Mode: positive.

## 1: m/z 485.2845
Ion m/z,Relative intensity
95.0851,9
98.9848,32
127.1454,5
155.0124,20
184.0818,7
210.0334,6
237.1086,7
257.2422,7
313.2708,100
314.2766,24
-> Composition C22H46O9P+; not identified further. This scan alone may not settle the call. It comes off at 7.3 min.

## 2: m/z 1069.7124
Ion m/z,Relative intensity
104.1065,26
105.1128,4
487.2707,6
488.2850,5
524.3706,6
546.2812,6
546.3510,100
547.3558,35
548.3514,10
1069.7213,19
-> Composition C52H108N2NaO14P2+; not identified further. Much of the strong signal is not assigned to this ion. It comes off at 7.3 min.

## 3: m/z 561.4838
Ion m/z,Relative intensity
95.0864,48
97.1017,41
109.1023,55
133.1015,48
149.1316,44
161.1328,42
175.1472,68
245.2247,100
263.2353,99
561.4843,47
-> Composition C36H65O4+; not identified further. This scan alone may not settle the call. It comes off at 8.4 min.

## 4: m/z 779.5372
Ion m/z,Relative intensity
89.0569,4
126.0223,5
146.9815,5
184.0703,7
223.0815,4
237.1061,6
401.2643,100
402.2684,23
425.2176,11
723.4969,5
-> Ion formula probably C44H77NO8P+. The selected precursor is its M+1 isotope peak. It comes off at 7.8 min.

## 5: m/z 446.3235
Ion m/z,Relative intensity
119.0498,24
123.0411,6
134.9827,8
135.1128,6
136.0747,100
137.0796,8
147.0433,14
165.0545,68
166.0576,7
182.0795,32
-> Composition C27H44NO4+; not identified further. This scan alone may not settle the call. It comes off at 8.0 min.

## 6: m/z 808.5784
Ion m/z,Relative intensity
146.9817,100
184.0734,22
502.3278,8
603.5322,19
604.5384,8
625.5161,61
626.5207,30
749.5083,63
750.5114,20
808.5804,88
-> Composition C44H84NNaO8P+; not identified further. Class: Glycerophospholipids. It comes off at 8.4 min.
Peak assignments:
146.9817 C2H5NaO4P+
749.5083 C41H75NaO8P+ (C3H9N lost)
808.5804 precursor

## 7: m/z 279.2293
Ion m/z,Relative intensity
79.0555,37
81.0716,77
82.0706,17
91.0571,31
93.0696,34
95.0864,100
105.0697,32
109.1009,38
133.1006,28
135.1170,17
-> Composition C18H31O2+; not identified further. This scan alone may not settle the call. It comes off at 8.0 min.
Peak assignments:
93.0696 C7H9+
95.0864 C7H11+
105.0697 C8H9+
109.1009 C8H13+
133.1006 C10H13+
135.1170 C10H15+

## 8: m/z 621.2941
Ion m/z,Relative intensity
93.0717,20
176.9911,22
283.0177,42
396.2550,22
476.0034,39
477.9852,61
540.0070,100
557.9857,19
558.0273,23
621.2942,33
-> Ion formula probably C27H51NaO12P+. This scan alone may not settle the call. Much of the strong signal is not assigned to this ion. It comes off at 7.2 min.

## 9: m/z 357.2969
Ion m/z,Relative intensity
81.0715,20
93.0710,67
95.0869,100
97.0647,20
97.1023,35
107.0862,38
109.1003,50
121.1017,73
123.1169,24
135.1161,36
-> Composition C21H41O4+; not identified further. Class: Glycerolipids. This scan alone may not settle the call. It comes off at 8.4 min.
Peak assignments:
93.0710 C7H9+
97.0647 C6H9O+
107.0862 C8H11+
121.1017 C9H13+
123.1169 C9H15+
135.1161 C10H15+

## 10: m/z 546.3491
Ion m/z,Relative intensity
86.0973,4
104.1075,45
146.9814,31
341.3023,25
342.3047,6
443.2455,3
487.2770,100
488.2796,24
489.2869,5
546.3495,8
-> Ion formula probably C28H53NO7P+. This scan alone may not settle the call. It comes off at 7.3 min.

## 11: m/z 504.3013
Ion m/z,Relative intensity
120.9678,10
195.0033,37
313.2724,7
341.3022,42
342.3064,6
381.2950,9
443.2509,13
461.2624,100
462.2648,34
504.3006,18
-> Tentatively the lipid LPE 18:0 (C23H48NO7P, [M+Na]+). It comes off at 7.2 min.
Peak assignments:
120.9678 C2H2O4P+
195.0033 C3H9NaO6P+
313.2724 C19H37O3+
461.2624 C21H43NaO7P+ (C2H5N lost)

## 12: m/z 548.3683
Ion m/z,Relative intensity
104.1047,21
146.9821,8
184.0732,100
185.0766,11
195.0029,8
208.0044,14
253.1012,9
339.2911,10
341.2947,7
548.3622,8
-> Probably LPC 20:2, C28H54NO7P, as [M+H]+. It comes off at 7.0 min.
Peak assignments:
184.0732 C5H15NO4P+
339.2911 C21H39O3+

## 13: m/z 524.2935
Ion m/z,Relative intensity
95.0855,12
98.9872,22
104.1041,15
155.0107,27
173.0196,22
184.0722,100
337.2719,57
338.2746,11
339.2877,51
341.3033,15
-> Tentatively the lipid LPS 18:1 (C24H46NO9P, [M+H]+). It comes off at 7.0 min.

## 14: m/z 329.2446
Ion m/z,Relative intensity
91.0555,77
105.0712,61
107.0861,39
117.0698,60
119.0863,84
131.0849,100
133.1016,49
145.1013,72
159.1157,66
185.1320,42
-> Tentatively the lipid FA 22:6 (C22H32O2, [M+H]+). It comes off at 8.2 min.
Peak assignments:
107.0861 C8H11+
117.0698 C9H9+
119.0863 C9H11+
131.0849 C10H11+
133.1016 C10H13+
145.1013 C11H13+
185.1320 C14H17+

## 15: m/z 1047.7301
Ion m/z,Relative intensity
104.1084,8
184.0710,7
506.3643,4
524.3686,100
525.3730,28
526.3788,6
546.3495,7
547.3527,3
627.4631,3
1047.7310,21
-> Composition C52H109N2O14P2+; not identified further. Much of the strong signal is not assigned to this ion. It comes off at 7.3 min.

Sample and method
Species: Mus musculus
Instrument: maXis 4G
Study design: Mice were gavaged with vehicle or bile acids (glycocholic, taurocholic, a mix of novel phenylalanocholic, leucocholic and tyrosocholic acids, and PLT). Feces, blood and gut and liver tissues were sampled to follow bile acid metabolism and distribution.
Material: jejunum
Treatment: vehicle
Extract: methanol-water (7:3)
Project: Bile acids gavage experiment
MassIVE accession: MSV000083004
